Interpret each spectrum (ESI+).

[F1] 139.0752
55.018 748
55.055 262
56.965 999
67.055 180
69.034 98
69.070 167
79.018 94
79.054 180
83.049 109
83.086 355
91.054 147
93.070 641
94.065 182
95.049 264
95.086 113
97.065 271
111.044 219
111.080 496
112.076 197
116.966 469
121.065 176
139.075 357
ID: Peaks explained: 111.080 C7H11O+, 97.065 C6H9O+, 95.049 C6H7O+, 93.070 C7H9+, 83.086 C6H11+, 55.018 C3H3O+. The ion is C8H11O2+. It comes off at 0.8 min.

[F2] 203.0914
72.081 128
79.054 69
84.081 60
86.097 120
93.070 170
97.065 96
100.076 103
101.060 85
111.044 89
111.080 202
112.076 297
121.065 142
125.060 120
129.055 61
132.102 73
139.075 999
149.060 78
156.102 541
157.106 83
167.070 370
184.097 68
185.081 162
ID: Neutral losses: H2O to 185.081, 2 H2O to 167.070, CH2O2 + H2O to 139.075. Fragments with one fitting formula: 93.070 C7H9+, 84.081 C5H10N+, 79.054 C6H7+, 72.081 C4H10N+. It comes off at 0.8 min.

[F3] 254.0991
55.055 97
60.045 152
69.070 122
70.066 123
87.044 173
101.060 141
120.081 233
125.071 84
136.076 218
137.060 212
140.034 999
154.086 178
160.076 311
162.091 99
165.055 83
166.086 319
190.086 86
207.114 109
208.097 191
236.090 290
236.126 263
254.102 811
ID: Candidate ion formulas, none certain: C10H17NNaO5+ 0.30. Neutral losses: H2O to 236.090. Fragments with one fitting formula: 87.044 C4H7O2+, 70.066 C4H8N+, 69.070 C5H9+, 60.045 C2H6NO+, 55.055 C4H7+. It comes off at 0.8 min.

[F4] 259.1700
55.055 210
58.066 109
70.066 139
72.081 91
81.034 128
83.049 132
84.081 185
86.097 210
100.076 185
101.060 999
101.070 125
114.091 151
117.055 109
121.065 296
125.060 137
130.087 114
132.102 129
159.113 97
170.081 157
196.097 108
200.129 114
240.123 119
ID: Fragments with one fitting formula: 86.097 C5H12N+, 84.081 C5H10N+, 72.081 C4H10N+, 70.066 C4H8N+, 58.066 C3H8N+, 55.055 C4H7+. It comes off at 0.8 min.

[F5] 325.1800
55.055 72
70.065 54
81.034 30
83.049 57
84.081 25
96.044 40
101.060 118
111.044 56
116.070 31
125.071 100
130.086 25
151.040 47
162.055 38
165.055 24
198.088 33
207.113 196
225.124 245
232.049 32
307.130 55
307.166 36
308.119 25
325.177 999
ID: Candidate ion formulas, none certain: C13H29N2O5S+ 0.49. Fragments with one fitting formula: 116.070 C5H10NO2+, 84.081 C5H10N+, 70.065 C4H8N+, 55.055 C4H7+. It comes off at 0.8 min.

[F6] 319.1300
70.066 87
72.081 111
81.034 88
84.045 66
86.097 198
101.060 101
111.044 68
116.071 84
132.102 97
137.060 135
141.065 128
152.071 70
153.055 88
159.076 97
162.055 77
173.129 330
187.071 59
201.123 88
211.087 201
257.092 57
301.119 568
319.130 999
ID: Candidate ion formulas, none certain: C16H19N2O5+ 0.36. Neutral losses: H2O to 301.119. Fragments with one fitting formula: 141.065 C6H9N2O2+, 116.071 C5H10NO2+, 86.097 C5H12N+, 84.045 C4H6NO+, 72.081 C4H10N+, 70.066 C4H8N+. It comes off at 0.8 min.

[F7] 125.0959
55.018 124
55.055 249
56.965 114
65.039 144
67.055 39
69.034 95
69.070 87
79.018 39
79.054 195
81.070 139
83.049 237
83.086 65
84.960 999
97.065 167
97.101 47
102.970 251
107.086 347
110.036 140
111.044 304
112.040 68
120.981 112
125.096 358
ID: Assigned ions: 107.086 C8H11+, 83.049 C5H7O+, 55.055 C4H7+. C8H13O+; most likely C8H12O as [M+H]+. No structure assigned. It comes off at 0.8 min.

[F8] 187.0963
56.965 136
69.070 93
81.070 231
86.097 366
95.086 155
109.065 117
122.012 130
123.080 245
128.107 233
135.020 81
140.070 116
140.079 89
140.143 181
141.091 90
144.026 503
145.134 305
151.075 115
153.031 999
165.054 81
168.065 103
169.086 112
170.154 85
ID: Neutral losses: H2O to 169.086, 2 H2O to 151.075, CH2O2 + H2O to 123.080. Fragments with one fitting formula: 95.086 C7H11+, 81.070 C6H9+, 69.070 C5H9+. It comes off at 0.9 min.

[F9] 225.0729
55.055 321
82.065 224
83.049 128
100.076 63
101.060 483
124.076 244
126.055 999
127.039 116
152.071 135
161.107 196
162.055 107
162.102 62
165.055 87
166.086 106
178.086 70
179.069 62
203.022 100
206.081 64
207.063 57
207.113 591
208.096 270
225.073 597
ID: Best ion formula, uncertain: C9H14NaO5+. Another ion of the same compound would help confirm this. Much of the strong signal is not assigned to this ion. It comes off at 0.9 min.

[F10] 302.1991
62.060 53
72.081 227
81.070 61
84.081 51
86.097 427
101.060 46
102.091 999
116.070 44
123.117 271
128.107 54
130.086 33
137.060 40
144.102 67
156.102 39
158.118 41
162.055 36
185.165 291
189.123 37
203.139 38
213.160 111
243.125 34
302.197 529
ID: Candidate ion formulas, none certain: C14H29N3O2P+ 0.16. Fragments with one fitting formula: 123.117 C9H15+, 86.097 C5H12N+, 84.081 C5H10N+, 81.070 C6H9+, 72.081 C4H10N+, 62.060 C2H8NO+. It comes off at 0.9 min.

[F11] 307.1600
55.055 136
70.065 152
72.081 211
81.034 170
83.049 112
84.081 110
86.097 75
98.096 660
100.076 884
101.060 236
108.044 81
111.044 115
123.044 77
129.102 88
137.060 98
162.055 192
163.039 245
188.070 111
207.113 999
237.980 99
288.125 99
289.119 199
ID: Fragments with one fitting formula: 98.096 C6H12N+, 86.097 C5H12N+, 84.081 C5H10N+, 72.081 C4H10N+, 70.065 C4H8N+, 55.055 C4H7+. It comes off at 0.9 min.

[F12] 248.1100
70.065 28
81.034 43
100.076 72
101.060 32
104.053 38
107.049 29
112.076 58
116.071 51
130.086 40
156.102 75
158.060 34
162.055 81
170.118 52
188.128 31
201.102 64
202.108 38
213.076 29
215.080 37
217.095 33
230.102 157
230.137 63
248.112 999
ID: Fragments with one fitting formula: 70.065 C4H8N+. It comes off at 0.9 min.

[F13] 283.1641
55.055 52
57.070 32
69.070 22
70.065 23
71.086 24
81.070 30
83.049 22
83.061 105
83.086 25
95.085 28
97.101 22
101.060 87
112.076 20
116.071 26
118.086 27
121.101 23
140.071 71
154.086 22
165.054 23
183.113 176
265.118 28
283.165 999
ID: Best ion formula, uncertain: C14H23N2O4+. This scan alone may not settle the call. It comes off at 0.9 min.
Ranked candidates for C14H22N2O4 [M+H]+: C#CCCCC(=O)NCCCCC(NC(C)=O)C(=O)O (in silico): 0.11 | 2-acetamido-6-(4-ethenyl-2-oxopyrrolidin-1-yl)hexanoic acid, C=CC1CC(=O)N(CCCCC(NC(C)=O)C(=O)O)C1: 0.03 | not listed: 0.86

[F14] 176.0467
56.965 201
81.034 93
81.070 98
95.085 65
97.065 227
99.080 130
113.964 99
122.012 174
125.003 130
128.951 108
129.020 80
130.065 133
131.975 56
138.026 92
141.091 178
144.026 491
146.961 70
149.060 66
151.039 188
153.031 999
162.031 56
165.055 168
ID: Fragments with one fitting formula: 95.085 C7H11+, 81.070 C6H9+. It comes off at 0.9 min.

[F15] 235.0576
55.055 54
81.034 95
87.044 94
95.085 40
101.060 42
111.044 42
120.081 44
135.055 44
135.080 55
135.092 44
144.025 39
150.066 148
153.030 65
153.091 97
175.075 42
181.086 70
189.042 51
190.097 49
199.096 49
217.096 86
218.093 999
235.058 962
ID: Best ion formula, uncertain: C10H12NaO5+. This scan alone may not settle the call. It comes off at 0.9 min.

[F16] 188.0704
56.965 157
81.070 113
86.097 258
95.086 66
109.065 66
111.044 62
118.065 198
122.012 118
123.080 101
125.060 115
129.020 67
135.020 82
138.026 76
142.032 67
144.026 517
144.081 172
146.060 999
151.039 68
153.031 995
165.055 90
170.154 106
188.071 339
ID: Peaks explained: 146.060 C9H8NO+, 144.081 C10H10N+, 118.065 C8H8N+. Best ion formula, uncertain: C11H10NO2+. It comes off at 0.9 min.

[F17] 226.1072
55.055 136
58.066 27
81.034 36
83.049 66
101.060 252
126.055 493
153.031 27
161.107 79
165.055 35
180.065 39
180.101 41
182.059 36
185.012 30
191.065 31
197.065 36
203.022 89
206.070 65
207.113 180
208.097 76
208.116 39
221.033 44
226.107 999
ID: Peaks explained: 126.055 C6H8NO2+, 101.060 C5H9O2+, 55.055 C4H7+. C11H16NO4+; most likely C11H15NO4 as [M+H]+. No structure assigned. It comes off at 1.0 min.
Ranked candidates for C11H15NO4 [M+H]+: 5-(3-hydroxy-2-methyl-4-oxo-1-pyridinyl)pentanoic acid, Cc1c(O)c(=O)ccn1CCCCC(=O)O: 0.32 | Cc1c(O)c(=O)ccn1C1CCC(CO)O1: 0.04 | CC=C(C)C(=O)OCC1CN2C(=O)CC2O1 (in silico): 0.03 | not listed: 0.61

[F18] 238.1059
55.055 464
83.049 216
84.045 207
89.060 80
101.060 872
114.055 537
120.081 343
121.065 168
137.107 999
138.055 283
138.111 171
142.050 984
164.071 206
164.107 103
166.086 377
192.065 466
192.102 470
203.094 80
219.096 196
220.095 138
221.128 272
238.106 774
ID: C12H16NO4+; most likely C12H15NO4 as [M+H]+. No structure assigned. It comes off at 1.0 min.

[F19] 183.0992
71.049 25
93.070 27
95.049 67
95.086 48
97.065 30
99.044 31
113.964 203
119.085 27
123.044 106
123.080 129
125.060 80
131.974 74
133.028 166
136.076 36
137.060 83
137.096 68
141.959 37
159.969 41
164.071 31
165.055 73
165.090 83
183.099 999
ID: The ion is C6H11N6O+. It comes off at 1.0 min.

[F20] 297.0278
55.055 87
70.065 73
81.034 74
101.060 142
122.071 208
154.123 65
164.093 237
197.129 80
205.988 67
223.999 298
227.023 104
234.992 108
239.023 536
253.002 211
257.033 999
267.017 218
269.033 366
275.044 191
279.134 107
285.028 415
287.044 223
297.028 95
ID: Likely metal adduct ion. It comes off at 1.0 min.

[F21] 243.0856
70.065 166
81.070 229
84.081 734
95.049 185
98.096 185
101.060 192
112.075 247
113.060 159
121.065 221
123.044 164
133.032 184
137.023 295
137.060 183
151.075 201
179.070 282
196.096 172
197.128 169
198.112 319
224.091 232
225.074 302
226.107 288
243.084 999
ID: Neutral losses: CH2O2 + H2O to 179.070. Fragments with one fitting formula: 84.081 C5H10N+, 81.070 C6H9+, 70.065 C4H8N+. It comes off at 1.0 min.

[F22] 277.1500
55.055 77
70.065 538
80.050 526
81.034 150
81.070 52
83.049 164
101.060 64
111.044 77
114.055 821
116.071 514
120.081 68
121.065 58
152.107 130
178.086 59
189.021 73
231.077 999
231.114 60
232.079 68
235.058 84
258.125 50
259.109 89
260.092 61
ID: Fragments with one fitting formula: 116.071 C5H10NO2+, 114.055 C5H8NO2+, 80.050 C5H6N+, 70.065 C4H8N+, 55.055 C4H7+. It comes off at 1.0 min.

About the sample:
Organism: Homo sapiens
Mass spectrometer: Q Exactive
This injection: material: feces; extract: ethanol-water (9:1); clinical group: healthy; method: C18 positive ESI, Q Exactive
Study: Amerindians UrbanizationGradient
MassIVE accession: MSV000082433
